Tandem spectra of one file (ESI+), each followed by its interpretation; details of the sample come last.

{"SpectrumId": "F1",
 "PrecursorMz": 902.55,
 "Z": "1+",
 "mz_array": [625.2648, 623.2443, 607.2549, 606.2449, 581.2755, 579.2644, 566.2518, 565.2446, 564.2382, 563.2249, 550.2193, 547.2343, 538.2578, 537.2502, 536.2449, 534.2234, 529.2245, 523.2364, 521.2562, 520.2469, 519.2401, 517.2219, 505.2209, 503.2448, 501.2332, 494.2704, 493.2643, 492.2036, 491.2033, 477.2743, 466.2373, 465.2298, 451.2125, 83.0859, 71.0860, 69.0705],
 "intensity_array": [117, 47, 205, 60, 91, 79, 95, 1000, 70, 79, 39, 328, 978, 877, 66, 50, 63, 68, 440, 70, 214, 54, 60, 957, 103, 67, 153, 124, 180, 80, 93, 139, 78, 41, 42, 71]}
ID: Tentative composition C55H73N4O7+. The selected precursor is its M+1 isotope peak. Observed at 563 s.

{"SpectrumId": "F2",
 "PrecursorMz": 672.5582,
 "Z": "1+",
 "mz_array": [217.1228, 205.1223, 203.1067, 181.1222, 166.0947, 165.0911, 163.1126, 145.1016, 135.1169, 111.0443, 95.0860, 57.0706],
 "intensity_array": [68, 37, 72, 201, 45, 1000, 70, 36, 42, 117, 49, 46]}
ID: By mass alone: 111.0443 C6H7O2+. Observed at 563 s.

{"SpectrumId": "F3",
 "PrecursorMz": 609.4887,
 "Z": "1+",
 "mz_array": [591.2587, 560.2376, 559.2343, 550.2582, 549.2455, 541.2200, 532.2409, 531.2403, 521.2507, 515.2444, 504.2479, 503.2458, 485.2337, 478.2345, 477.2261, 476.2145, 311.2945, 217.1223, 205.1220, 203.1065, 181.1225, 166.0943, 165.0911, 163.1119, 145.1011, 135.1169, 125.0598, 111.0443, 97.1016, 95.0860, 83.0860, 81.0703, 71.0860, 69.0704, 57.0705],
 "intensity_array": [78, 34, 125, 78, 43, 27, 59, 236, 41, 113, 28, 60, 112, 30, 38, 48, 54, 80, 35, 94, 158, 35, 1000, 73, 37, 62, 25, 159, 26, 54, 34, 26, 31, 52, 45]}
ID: By mass alone: 163.1119 C11H15O+, 135.1169 C10H15+, 111.0443 C6H7O2+, 95.0860 C7H11+, 69.0704 C5H9+. Observed at 563 s.

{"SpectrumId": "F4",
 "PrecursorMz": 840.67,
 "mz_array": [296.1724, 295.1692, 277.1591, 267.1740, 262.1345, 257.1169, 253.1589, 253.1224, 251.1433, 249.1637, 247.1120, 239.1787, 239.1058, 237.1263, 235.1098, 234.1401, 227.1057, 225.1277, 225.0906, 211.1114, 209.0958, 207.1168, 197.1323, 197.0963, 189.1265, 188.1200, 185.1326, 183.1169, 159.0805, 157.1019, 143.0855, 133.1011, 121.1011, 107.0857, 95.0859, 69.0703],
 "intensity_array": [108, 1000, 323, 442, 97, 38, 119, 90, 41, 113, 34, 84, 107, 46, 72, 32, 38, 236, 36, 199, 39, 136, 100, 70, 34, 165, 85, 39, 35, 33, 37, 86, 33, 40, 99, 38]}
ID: By mass alone: 133.1011 C10H13+, 95.0859 C7H11+. Observed at 566 s.

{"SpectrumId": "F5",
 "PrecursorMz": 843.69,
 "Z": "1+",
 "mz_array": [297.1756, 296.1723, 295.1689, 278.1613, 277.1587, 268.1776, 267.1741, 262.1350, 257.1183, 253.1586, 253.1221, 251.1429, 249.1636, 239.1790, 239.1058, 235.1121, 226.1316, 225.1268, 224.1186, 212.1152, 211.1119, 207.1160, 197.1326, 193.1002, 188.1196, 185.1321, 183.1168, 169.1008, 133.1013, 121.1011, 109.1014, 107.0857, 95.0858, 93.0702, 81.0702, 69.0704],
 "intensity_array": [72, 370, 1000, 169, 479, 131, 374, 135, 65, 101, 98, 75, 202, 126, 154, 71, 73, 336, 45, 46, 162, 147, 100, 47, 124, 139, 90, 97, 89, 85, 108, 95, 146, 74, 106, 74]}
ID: By mass alone: 169.1008 C13H13+, 133.1013 C10H13+, 121.1011 C9H13+, 109.1014 C8H13+, 107.0857 C8H11+, 95.0858 C7H11+, 93.0702 C7H9+, 81.0702 C6H9+, 69.0704 C5H9+. Observed at 566 s.

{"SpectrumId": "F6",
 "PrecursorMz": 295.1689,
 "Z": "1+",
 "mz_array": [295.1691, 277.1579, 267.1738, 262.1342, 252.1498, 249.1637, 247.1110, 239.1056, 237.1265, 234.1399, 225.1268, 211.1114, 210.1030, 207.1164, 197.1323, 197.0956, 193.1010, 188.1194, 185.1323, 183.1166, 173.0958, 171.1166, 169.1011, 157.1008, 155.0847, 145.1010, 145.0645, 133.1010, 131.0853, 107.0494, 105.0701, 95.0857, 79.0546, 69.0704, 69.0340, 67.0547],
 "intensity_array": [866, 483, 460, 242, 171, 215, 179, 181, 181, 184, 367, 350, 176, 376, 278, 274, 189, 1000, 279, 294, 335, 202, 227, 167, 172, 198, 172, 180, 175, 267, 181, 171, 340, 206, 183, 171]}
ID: By mass alone: 171.1166 C13H15+, 169.1011 C13H13+, 145.1010 C11H13+, 133.1010 C10H13+, 131.0853 C10H11+, 107.0494 C7H7O+, 105.0701 C8H9+, 95.0857 C7H11+, 79.0546 C6H7+, 69.0704 C5H9+, 69.0340 C4H5O+, 67.0547 C5H7+. Observed at 567 s.

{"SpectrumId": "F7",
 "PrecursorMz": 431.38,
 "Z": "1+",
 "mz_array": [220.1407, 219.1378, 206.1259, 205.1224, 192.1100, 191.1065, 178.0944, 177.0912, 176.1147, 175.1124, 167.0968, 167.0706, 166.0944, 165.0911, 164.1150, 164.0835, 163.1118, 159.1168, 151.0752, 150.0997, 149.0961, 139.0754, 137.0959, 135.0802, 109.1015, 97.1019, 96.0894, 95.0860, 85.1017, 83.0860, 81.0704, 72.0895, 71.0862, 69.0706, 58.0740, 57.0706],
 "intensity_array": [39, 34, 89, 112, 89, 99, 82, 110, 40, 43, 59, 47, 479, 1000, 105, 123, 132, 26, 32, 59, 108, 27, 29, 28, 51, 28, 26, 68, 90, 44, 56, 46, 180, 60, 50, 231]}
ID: By mass alone: 163.1118 C11H15O+, 149.0961 C10H13O+, 109.1015 C8H13+, 95.0860 C7H11+, 85.1017 C6H13+, 81.0704 C6H9+, 71.0862 C5H11+. Observed at 570 s.

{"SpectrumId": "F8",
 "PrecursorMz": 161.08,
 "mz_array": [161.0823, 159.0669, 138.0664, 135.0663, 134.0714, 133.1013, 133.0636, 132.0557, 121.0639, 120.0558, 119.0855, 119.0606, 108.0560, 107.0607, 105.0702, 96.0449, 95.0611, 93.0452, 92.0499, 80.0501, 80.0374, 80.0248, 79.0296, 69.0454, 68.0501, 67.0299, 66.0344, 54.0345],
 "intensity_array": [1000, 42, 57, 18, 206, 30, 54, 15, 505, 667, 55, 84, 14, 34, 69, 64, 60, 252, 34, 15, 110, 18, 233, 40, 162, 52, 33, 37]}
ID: By mass alone: 107.0607 C6H7N2+, 96.0449 C5H6NO+, 95.0611 C5H7N2+, 93.0452 C5H5N2+, 92.0499 C6H6N+, 79.0296 C4H3N2+, 69.0454 C3H5N2+, 68.0501 C4H6N+. Observed at 571 s.

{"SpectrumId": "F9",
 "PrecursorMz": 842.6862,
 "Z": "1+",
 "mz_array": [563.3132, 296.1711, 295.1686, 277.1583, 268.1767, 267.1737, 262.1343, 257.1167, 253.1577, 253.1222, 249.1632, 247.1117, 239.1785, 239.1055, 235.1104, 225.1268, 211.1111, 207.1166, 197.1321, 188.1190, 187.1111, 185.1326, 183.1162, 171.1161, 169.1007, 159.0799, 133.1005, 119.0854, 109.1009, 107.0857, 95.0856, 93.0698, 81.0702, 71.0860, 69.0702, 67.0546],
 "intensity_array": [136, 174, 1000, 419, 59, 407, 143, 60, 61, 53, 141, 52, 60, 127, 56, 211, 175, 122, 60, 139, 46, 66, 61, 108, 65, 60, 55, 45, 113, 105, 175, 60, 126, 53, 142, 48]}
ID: By mass alone: 109.1009 C8H13+, 107.0857 C8H11+, 95.0856 C7H11+, 93.0698 C7H9+, 81.0702 C6H9+, 71.0860 C5H11+, 69.0702 C5H9+. Observed at 572 s.

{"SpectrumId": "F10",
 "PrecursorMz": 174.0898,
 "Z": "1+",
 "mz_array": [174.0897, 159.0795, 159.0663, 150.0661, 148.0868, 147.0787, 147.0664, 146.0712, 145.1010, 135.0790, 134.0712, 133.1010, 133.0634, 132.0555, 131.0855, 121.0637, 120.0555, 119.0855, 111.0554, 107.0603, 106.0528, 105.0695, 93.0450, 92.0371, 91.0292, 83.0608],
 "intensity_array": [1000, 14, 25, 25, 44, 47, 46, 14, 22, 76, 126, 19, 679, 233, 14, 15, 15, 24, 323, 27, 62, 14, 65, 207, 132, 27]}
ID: By mass alone: 147.0664 C7H7N4+, 134.0712 C7H8N3+, 132.0555 C7H6N3+. Observed at 572 s.

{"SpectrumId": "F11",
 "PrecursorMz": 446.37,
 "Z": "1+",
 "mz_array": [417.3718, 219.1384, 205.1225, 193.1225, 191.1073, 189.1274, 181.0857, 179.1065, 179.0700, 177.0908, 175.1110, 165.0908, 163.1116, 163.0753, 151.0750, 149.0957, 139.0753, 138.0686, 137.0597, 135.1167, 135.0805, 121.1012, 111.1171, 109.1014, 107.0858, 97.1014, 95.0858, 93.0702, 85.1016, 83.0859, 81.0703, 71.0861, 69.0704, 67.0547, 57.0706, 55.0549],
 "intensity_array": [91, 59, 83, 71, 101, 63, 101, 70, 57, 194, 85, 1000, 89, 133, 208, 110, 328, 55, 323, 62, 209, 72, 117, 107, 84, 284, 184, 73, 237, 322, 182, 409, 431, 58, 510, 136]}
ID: Tentative composition C29H49O3+. The selected precursor is its M+1 isotope peak. Observed at 573 s.

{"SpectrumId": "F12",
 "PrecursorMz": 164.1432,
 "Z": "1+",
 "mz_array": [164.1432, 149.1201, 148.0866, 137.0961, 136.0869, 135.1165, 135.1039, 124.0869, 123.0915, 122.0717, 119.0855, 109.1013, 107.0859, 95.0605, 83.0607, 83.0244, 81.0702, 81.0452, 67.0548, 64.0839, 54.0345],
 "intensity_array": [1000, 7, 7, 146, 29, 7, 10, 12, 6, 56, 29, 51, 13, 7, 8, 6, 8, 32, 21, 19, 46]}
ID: By mass alone: 119.0855 C9H11+, 109.1013 C8H13+, 107.0859 C8H11+, 81.0702 C6H9+, 67.0548 C5H7+. Observed at 573 s.

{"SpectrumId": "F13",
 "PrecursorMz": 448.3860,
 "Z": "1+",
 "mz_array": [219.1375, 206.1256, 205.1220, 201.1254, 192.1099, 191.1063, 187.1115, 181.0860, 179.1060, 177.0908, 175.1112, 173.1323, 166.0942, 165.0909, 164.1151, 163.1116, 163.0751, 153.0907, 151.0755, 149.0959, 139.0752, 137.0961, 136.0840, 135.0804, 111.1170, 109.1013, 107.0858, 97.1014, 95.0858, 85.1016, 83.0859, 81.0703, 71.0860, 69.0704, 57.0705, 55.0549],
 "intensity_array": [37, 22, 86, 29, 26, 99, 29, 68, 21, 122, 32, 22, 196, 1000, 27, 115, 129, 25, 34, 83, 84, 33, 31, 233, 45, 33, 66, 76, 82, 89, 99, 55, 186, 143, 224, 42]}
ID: Tentative composition C29H51O3+. The selected precursor is its M+1 isotope peak. Observed at 574 s.

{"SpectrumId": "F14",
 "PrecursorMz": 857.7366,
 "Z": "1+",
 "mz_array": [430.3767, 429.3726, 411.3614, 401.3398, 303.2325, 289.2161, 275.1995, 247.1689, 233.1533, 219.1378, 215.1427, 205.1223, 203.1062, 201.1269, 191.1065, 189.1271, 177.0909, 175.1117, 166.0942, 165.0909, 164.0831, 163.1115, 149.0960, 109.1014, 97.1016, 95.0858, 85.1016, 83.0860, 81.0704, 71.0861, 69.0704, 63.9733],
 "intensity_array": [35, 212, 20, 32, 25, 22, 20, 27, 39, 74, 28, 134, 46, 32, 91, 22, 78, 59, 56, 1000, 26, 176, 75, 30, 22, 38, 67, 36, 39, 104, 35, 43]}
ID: By mass alone: 163.1115 C11H15O+, 149.0960 C10H13O+, 85.1016 C6H13+, 71.0861 C5H11+. Observed at 574 s.

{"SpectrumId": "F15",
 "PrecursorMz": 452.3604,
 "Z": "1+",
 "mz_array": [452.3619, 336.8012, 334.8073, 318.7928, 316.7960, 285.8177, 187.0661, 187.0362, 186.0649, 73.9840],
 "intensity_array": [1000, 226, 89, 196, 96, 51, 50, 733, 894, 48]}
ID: Tentative composition C31H47O2+. The selected precursor is its M+1 isotope peak. Observed at 574 s.

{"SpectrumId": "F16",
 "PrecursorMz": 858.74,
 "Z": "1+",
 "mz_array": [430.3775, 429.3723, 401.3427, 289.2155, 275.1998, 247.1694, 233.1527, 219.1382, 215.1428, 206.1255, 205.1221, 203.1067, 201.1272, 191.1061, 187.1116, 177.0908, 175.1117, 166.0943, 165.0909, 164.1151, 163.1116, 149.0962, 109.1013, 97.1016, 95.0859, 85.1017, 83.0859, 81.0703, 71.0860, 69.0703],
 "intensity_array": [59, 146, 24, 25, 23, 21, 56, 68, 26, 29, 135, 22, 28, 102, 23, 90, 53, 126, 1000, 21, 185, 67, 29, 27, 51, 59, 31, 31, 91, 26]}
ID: By mass alone: 163.1116 C11H15O+, 149.0962 C10H13O+, 95.0859 C7H11+, 85.1017 C6H13+, 71.0860 C5H11+. Observed at 574 s.

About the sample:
Species: Euphorbiaceae
Mass spectrometer: Q-Exactive Plus
Preparation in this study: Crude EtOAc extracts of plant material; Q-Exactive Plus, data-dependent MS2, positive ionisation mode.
Setting: New Caledonia
Extract: ethyl acetate
Material: plant crude extract
Method: Q-Exactive Plus, ddMS2, positive mode
Title: New Caledonian Euphorbiaceae part1
Accession: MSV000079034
